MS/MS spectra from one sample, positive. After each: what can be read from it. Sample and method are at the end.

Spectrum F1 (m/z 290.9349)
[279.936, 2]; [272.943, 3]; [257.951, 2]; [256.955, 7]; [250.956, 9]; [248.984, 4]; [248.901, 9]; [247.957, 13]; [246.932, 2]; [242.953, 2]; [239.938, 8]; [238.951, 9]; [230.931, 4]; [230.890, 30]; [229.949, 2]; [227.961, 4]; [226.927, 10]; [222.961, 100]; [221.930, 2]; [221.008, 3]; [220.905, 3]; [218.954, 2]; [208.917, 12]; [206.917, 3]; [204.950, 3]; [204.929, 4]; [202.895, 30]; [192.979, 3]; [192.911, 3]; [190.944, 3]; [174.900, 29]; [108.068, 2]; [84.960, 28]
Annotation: Likely inorganic or metal-containing ion. Estimated probability 0.80. tR 0.9 min.

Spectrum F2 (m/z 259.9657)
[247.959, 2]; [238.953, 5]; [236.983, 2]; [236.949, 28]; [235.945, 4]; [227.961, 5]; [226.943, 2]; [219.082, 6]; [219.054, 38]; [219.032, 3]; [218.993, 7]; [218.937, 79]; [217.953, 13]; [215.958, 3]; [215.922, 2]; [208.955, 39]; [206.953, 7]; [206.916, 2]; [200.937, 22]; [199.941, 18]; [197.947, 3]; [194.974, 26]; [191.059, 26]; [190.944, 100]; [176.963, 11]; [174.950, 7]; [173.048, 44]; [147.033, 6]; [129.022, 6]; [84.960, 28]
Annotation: Likely inorganic or metal-containing ion. Estimated probability 0.80. tR 0.9 min.

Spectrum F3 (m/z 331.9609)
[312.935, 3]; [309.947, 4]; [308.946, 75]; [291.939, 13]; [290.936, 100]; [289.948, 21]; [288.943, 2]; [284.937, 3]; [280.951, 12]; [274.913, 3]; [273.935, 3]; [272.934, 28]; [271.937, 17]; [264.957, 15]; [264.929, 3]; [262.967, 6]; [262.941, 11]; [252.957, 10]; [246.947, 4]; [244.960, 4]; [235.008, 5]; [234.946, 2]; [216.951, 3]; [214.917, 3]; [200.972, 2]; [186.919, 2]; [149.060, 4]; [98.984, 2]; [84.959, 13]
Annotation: Likely inorganic or metal-containing ion. Estimated probability 0.80. tR 0.9 min.

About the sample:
Organisms in the study include: Bacteria, Fungi
Acquired on: Q Exactive Plus
Preparation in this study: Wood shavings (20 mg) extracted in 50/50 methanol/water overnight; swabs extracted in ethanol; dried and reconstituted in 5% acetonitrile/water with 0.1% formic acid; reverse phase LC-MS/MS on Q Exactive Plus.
Method: reverse phase LC-MS/MS, Q Exactive Plus
Material: wood shavings extract
Extract: 50% methanol soak
Data set: Chemical composition of material extractives influences microbial growth and dynamics on wetted wood materials
Tags: metabolomics, built environment, wood
